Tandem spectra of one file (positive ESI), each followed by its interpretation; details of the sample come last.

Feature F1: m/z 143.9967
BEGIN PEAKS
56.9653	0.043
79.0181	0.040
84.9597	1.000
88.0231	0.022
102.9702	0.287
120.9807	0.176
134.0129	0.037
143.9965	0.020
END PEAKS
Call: Likely calcium adduct ion: CaC4H5N2Na+. Retention time: 4.8 min.

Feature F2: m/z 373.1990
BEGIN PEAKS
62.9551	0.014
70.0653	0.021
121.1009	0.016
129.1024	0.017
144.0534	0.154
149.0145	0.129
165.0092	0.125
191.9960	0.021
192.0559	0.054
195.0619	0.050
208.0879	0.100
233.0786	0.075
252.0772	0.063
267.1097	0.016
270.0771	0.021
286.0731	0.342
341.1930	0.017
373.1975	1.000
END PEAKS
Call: Tentative composition C20H30NaO5+. A better scan would help confirm this. Retention time: 4.9 min.

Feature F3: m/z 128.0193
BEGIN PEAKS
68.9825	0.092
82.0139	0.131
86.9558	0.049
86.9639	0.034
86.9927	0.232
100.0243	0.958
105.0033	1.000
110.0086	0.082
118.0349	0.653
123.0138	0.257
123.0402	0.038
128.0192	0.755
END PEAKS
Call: Likely magnesium adduct ion: MgC3H6NO3+. Retention time: 4.9 min.

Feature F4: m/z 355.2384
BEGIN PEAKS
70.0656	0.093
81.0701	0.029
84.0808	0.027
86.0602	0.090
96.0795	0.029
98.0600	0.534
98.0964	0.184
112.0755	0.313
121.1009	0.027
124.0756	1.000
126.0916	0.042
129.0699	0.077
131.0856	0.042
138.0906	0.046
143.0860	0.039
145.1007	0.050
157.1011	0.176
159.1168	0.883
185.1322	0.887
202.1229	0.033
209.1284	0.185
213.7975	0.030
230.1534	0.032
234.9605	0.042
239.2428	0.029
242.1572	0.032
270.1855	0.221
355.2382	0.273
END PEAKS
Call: Tentative composition C22H31N2O2+. Retention time: 4.9 min.
Peaks: 70.0656 = C4H8N+; 86.0602 = C4H8NO+; 98.0600 = C5H8NO+; 98.0964 = C6H12N+; 112.0755 = C6H10NO+; 124.0756 = C7H10NO+; 126.0916 = C7H12NO+; 129.0699 = C10H9+; 131.0856 = C10H11+; 138.0906 = C8H12NO+; 145.1007 = C11H13+; 157.1011 = C12H13+ (loss of C10H18N2O2); 159.1168 = C12H15+ (loss of C10H16N2O2); 185.1322 = C14H17+ (loss of C8H14N2O2); 209.1284 = C11H17N2O2+ (loss of C11H14); 270.1855 = C18H24NO+ (loss of C4H7NO); 355.2382 = C22H31N2O2+ precursor

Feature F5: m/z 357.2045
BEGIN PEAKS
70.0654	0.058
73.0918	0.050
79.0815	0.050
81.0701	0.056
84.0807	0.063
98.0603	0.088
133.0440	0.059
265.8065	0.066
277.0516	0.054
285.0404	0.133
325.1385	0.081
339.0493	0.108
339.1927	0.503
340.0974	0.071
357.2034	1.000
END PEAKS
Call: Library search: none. Formula: undetermined. Low-mass fragments fit 98.0603 C5H8NO+, 84.0807 C5H10N+, 81.0701 C6H9+, 70.0654 C4H8N+. Retention time: 5.0 min.

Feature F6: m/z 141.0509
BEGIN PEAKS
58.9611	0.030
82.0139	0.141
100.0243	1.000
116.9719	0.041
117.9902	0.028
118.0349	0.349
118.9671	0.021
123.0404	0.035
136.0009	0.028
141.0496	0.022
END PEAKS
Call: Likely magnesium adduct ion: MgC4H9N2O2+. Retention time: 5.0 min.

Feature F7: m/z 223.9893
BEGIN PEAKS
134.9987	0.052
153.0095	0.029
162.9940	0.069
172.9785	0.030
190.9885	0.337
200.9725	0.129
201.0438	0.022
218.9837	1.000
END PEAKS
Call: Likely metal adduct ion. Retention time: 5.0 min.

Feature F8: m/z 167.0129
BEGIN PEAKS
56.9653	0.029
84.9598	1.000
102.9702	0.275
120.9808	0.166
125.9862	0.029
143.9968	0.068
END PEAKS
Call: Likely inorganic or metal-containing ion. Retention time: 5.2 min.

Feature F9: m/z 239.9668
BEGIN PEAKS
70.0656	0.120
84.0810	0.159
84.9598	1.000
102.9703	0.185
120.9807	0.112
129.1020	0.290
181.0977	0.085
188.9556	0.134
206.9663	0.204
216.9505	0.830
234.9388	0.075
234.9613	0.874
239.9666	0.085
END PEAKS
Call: Likely inorganic or metal-containing ion. Retention time: 5.2 min.

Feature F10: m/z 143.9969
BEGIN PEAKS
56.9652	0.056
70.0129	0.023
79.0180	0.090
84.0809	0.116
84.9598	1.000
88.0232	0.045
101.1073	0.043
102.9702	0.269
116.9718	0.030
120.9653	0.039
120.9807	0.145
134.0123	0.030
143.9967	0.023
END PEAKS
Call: Likely calcium adduct ion: CaC3H6NO3+. Retention time: 5.2 min.

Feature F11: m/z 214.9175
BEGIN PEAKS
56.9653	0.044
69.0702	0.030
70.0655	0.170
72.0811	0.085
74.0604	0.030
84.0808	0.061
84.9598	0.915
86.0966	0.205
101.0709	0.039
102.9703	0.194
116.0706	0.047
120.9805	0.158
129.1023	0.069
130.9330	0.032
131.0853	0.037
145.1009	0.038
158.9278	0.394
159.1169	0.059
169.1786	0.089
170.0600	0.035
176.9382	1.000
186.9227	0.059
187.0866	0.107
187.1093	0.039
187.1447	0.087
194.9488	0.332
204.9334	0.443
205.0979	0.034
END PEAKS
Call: Likely inorganic or metal-containing ion. Retention time: 5.2 min.

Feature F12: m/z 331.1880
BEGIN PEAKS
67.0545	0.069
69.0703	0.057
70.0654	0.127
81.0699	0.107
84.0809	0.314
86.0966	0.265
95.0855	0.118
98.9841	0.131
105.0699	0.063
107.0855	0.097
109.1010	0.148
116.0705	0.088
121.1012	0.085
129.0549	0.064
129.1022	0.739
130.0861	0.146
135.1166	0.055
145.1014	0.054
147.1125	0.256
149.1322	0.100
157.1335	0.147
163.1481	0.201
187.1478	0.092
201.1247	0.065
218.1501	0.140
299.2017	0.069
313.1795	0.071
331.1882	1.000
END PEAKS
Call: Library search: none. Formula: undetermined. Low-mass fragments fit 163.1481 C12H19+, 157.1335 C8H17N2O+, 149.1322 C11H17+, 147.1125 C6H15N2O2+, 145.1014 C11H13+, 135.1166 C10H15+, 130.0861 C6H12NO2+, 129.1022 C6H13N2O+, 129.0549 C6H9O3+, 121.1012 C9H13+, 116.0705 C5H10NO2+, 109.1010 C8H13+, 107.0855 C8H11+, 105.0699 C8H9+, 95.0855 C7H11+, 86.0966 C5H12N+, 84.0809 C5H10N+, 81.0699 C6H9+, 70.0654 C4H8N+, 69.0703 C5H9+, 67.0545 C5H7+. Possible markers: 86.0966 (leucine or isoleucine immonium), 84.0809 (lysine or pipecolate immonium), 70.0654 (proline immonium). Retention time: 5.3 min.

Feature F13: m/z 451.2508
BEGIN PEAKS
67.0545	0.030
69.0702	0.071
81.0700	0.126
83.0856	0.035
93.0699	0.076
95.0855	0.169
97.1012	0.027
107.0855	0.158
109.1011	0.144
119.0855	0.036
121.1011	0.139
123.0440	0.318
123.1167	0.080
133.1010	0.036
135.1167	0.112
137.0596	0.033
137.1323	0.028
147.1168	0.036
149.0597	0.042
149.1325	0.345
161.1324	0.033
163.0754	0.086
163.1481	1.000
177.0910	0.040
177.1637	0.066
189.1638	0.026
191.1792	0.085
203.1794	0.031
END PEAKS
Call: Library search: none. Candidate ion formulas, none certain: C25H39O5S+, score 0.85. Top candidate: [M+H]+ of C25H38O5S. Under C25H39O5S+: fragment formulas: 191.1792 C14H23+, 177.1637 C13H21+, 163.1481 C12H19+, 163.0754 C10H11O2+, 149.1325 C11H17+, 149.0597 C9H9O2+, 135.1167 C10H15+, 123.1167 C9H15+, 123.0440 C7H7O2+, 121.1011 C9H13+, 109.1011 C8H13+, 107.0855 C8H11+, 95.0855 C7H11+, 93.0699 C7H9+, 81.0700 C6H9+, 69.0702 C5H9+. Retention time: 5.3 min.

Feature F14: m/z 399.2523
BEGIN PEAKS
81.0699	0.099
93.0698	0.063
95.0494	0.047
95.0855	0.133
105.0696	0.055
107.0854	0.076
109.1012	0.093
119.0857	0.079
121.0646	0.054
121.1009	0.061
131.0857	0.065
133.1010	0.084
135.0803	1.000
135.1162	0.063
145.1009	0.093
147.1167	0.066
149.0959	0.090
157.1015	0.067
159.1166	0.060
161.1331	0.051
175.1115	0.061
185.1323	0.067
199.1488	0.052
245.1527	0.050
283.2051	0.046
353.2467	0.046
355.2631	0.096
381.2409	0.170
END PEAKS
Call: [M+H]+ of C25H34O4; a weak lead is CC(=CCCc1ccoc1)CCC=C(C)CCCC(C)=Cc1oc(O)c(C)c1O or something close to it. Retention time: 5.5 min.
Peaks: 81.0699 = C6H9+; 93.0698 = C7H9+; 95.0494 = C6H7O+; 95.0855 = C7H11+; 105.0696 = C8H9+; 107.0854 = C8H11+; 109.1012 = C8H13+; 119.0857 = C9H11+; 121.0646 = C8H9O+; 121.1009 = C9H13+; 131.0857 = C10H11+; 133.1010 = C10H13+; 135.0803 = C9H11O+; 135.1162 = C10H15+; 145.1009 = C11H13+; 147.1167 = C11H15+; 149.0959 = C10H13O+; 157.1015 = C12H13+; 159.1166 = C12H15+; 161.1331 = C12H17+; 175.1115 = C12H15O+; 185.1323 = C14H17+; 199.1488 = C15H19+; 245.1527 = C16H21O2+ (loss of C9H14O2); 283.2051 = C20H27O+ (loss of C5H8O3); 353.2467 = C24H33O2+ (loss of CH2O2); 355.2631 = C24H35O2+ (loss of CO2); 381.2409 = C25H33O3+ (loss of H2O)
Ranked candidates for C25H34O4 [M+H]+: 0.48 CC(=CCCc1ccoc1)CCC=C(C)CCCC(C)=Cc1oc(O)c(C)c1O; 0.52 not listed

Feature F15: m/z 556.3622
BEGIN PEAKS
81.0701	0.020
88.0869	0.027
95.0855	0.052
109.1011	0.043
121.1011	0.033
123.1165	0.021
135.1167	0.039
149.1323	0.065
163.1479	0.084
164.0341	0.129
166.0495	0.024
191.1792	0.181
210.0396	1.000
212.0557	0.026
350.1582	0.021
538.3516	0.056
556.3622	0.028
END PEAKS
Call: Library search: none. Candidate ion formulas, none certain: C33H50NO6+, score 0.73; C26H55NO9P+, score 0.23. Under C33H50NO6+: peaks explained: 538.3516 C33H48NO5+, 210.0396 C9H8NO5+, 191.1792 C14H23+, 164.0341 C8H6NO3+, 163.1479 C12H19+, 149.1323 C11H17+, 109.1011 C8H13+, 95.0855 C7H11+. Retention time: 5.7 min.

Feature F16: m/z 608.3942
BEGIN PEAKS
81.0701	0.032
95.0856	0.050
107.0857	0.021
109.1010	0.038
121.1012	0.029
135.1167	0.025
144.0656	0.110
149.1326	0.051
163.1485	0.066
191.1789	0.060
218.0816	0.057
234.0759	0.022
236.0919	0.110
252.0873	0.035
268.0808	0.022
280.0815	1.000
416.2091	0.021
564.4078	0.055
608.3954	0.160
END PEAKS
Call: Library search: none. Candidate ion formulas, none certain: C37H54NO6+, score 0.71. Under C37H54NO6+: fragments: 280.0815 C13H14NO6+, 236.0919 C12H14NO4+, 218.0816 C12H12NO3+, 191.1789 C14H23+, 163.1485 C12H19+, 149.1326 C11H17+, 144.0656 C6H10NO3+, 95.0856 C7H11+. Retention time: 5.8 min.

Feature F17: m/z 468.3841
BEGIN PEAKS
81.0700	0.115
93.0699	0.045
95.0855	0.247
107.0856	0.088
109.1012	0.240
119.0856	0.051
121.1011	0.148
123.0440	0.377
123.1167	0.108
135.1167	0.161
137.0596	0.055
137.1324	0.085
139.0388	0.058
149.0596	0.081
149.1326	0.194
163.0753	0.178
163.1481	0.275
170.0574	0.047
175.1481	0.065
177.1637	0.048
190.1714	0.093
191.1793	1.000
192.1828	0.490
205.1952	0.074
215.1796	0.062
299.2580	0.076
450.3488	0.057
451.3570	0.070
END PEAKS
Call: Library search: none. Formula: undetermined. Low-mass fragments fit 163.1481 C12H19+, 149.1326 C11H17+, 139.0388 C7H7O3+, 137.1324 C10H17+, 135.1167 C10H15+, 123.1167 C9H15+, 123.0440 C7H7O2+, 121.1011 C9H13+, 119.0856 C9H11+, 109.1012 C8H13+, 107.0856 C8H11+, 95.0855 C7H11+, 81.0700 C6H9+. Retention time: 5.9 min.

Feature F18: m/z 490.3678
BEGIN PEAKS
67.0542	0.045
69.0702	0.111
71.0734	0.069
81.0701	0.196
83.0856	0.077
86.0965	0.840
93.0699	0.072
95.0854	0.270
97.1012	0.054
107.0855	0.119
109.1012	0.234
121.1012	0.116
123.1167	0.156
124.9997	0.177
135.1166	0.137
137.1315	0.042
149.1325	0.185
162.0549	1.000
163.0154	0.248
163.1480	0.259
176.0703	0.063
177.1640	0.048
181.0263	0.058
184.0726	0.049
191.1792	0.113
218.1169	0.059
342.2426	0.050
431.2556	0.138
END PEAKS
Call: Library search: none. Candidate ion formulas, none certain: C33H48NO2+, score 0.66. Under C33H48NO2+: peaks explained: 342.2426 C22H32NO2+, 218.1169 C13H16NO2+, 191.1792 C14H23+, 177.1640 C13H21+, 176.0703 C10H10NO2+, 163.1480 C12H19+, 162.0549 C9H8NO2+, 149.1325 C11H17+, 137.1315 C10H17+, 135.1166 C10H15+, 123.1167 C9H15+, 121.1012 C9H13+, 109.1012 C8H13+, 107.0855 C8H11+, 97.1012 C7H13+, 95.0854 C7H11+, 93.0699 C7H9+, 86.0965 C5H12N+, 83.0856 C6H11+, 81.0701 C6H9+, 69.0702 C5H9+, 67.0542 C5H7+. Retention time: 6.0 min.

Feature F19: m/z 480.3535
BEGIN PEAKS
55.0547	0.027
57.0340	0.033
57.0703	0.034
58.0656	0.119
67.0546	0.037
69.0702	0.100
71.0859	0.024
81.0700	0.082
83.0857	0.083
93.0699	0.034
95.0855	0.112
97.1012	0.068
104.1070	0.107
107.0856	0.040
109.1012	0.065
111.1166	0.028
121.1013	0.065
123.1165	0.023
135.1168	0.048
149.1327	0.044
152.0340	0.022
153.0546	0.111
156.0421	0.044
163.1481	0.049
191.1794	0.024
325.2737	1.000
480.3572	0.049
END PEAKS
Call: Tentative composition C32H47O3+. What was isolated is the M+1 isotope of that ion. Retention time: 6.0 min.

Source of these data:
Source given for the study: environmental samples
Acquired on: Q Exactive
Run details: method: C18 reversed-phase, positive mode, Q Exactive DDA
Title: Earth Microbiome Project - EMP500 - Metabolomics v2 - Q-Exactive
